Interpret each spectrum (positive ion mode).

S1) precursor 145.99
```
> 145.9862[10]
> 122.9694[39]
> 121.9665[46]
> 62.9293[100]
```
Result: Reads as inorganic or metal-containing ion. RT = 4.2 min

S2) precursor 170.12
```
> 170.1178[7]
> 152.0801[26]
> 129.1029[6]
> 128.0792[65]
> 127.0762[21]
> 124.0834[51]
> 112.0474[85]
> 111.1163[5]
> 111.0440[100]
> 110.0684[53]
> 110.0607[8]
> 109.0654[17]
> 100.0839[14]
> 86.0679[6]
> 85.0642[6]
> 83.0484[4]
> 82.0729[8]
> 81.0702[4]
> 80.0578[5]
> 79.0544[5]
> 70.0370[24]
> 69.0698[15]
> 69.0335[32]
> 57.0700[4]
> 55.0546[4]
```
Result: Small ions: 110.0607 C6H8NO+, 109.0654 C7H9O+. No formula scored well. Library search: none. RT = 4.1 min

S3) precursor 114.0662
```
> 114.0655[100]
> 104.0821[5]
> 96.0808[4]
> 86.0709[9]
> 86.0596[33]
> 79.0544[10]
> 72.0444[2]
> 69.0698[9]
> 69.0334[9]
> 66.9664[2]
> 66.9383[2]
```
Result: Small ions: 86.0709 C3H8N3+, 86.0596 C4H8NO+, 72.0444 C3H6NO+, 69.0698 C5H9+, 69.0334 C4H5O+. No formula scored well. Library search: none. RT = 4.1 min

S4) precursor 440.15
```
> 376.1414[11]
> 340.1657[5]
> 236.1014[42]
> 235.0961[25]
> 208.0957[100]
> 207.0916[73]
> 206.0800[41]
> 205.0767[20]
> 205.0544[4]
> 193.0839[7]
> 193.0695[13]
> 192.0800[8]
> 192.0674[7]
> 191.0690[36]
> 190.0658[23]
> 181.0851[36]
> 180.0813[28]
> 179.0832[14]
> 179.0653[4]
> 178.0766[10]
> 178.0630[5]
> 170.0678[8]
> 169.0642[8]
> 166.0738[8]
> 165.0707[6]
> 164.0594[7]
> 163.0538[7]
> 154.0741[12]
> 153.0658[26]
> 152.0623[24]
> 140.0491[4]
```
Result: Small ions: 165.0707 C13H9+, 153.0658 C7H9N2O2+. No formula scored well. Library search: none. RT = 4.2 min

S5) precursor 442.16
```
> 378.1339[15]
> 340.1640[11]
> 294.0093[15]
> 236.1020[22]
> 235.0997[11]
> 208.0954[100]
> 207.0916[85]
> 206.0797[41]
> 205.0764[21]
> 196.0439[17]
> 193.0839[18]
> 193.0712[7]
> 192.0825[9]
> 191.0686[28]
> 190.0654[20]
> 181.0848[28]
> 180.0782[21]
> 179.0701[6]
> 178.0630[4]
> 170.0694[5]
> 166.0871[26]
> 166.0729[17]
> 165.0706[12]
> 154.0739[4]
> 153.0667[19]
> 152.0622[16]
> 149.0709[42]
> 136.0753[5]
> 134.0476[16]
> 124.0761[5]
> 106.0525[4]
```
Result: Small ions: 165.0706 C13H9+, 124.0761 C7H10NO+. No formula scored well. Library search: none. RT = 4.1 min

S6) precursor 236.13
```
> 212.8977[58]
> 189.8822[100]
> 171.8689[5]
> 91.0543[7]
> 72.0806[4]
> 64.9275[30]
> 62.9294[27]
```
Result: Reads as inorganic or metal-containing ion. RT = 4.1 min

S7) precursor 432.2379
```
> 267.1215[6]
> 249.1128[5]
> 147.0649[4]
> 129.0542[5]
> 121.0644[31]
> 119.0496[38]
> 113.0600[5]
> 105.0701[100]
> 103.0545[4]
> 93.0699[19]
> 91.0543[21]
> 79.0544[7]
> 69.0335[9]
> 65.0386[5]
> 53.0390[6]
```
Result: Small ions: 105.0701 C8H9+, 93.0699 C7H9+, 91.0543 C7H7+, 79.0544 C6H7+, 69.0335 C4H5O+, 53.0390 C4H5+. Often a marker: 91.0543 (benzyl or tropylium); isomers are possible. No formula scored well. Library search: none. RT = 4.1 min

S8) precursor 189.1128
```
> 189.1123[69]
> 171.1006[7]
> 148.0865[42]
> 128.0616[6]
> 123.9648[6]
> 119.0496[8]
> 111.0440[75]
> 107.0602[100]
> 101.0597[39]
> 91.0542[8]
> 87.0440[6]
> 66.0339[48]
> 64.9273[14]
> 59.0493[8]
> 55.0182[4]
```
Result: Small ions: 148.0865 C8H10N3+, 107.0602 C6H7N2+, 101.0597 C5H9O2+, 87.0440 C4H7O2+, 66.0339 C4H4N+, 59.0493 C3H7O+. No formula scored well. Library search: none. RT = 4.1 min

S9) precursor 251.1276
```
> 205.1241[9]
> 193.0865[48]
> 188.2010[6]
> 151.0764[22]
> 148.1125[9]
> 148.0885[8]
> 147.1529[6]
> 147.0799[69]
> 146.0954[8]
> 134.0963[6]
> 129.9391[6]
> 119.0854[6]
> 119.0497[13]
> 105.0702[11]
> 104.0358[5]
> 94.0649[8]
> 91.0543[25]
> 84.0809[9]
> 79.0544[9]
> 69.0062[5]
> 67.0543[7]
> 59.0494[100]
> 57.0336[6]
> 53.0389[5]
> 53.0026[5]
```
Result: Small ions: 148.1125 C10H14N+, 134.0963 C9H12N+, 119.0854 C9H11+, 105.0702 C8H9+, 94.0649 C6H8N+, 91.0543 C7H7+, 84.0809 C5H10N+, 79.0544 C6H7+, 67.0543 C5H7+, 59.0494 C3H7O+, 57.0336 C3H5O+, 53.0389 C4H5+. Often a marker: 91.0543 (benzyl or tropylium); isomers are possible. No formula scored well. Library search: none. RT = 4.2 min

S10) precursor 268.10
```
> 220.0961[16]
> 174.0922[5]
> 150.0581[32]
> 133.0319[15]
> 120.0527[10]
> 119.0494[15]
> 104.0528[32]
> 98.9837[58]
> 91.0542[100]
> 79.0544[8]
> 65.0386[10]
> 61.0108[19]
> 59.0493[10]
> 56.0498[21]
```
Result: Small ions: 91.0542 C7H7+, 79.0544 C6H7+, 65.0386 C5H5+, 59.0493 C3H7O+, 56.0498 C3H6N+. Often a marker: 91.0542 (benzyl or tropylium); isomers are possible. No formula scored well. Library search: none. RT = 4.0 min

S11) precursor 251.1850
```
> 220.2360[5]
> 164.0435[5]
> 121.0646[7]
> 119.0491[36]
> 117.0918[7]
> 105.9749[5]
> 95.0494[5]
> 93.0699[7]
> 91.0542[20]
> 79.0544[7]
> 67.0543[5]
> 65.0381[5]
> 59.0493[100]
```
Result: Small ions: 117.0918 C6H13O2+, 59.0493 C3H7O+. No formula scored well. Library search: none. RT = 4.0 min

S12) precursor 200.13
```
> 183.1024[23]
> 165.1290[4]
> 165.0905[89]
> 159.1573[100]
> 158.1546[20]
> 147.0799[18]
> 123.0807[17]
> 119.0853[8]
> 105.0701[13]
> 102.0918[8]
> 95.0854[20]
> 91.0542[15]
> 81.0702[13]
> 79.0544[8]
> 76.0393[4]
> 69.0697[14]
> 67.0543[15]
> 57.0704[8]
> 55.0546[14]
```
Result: Small ions: 123.0807 C8H11O+, 102.0918 C5H12NO+, 81.0702 C6H9+, 79.0544 C6H7+, 67.0543 C5H7+, 57.0704 C4H9+, 55.0546 C4H7+. No formula scored well. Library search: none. RT = 4.1 min

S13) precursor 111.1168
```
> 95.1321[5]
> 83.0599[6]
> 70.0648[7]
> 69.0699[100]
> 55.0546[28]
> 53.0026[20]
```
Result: Small ions: 69.0699 C5H9+, 55.0546 C4H7+. No formula scored well. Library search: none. RT = 4.1 min

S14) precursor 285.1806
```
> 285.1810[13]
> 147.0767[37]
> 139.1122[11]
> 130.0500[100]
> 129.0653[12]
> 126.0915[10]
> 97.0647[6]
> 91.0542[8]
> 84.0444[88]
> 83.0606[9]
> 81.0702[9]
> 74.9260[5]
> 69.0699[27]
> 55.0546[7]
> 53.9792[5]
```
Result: Small ions: 147.0767 C5H11N2O3+, 139.1122 C9H15O+, 130.0500 C5H8NO3+, 129.0653 C5H9N2O2+, 126.0915 C7H12NO+, 97.0647 C6H9O+, 91.0542 C7H7+, 84.0444 C4H6NO+, 83.0606 C4H7N2+, 81.0702 C6H9+, 69.0699 C5H9+, 55.0546 C4H7+. Often a marker: 84.0444 (glutamate or glutamine fragment); isomers are possible. No formula scored well. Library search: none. RT = 4.1 min

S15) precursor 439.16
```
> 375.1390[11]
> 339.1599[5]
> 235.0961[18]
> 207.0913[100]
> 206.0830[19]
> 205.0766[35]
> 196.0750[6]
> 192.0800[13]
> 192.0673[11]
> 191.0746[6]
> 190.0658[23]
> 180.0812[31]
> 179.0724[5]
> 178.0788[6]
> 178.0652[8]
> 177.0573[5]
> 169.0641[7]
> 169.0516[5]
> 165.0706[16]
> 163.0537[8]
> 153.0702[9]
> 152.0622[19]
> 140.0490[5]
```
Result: Probably not a sample metabolite as such: calcium adduct ion, CaC15H31N2O10+. RT = 4.0 min

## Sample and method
Species: Homo sapiens
Acquired on: Q Exactive
Method: pHILIC, Q Exactive, positive mode MS/MS
Smoking: ExSmoker
Clinical group: resistant hypertension patients
Material: urine
Extract: chloroform/methanol/water (1:3:1)
Title: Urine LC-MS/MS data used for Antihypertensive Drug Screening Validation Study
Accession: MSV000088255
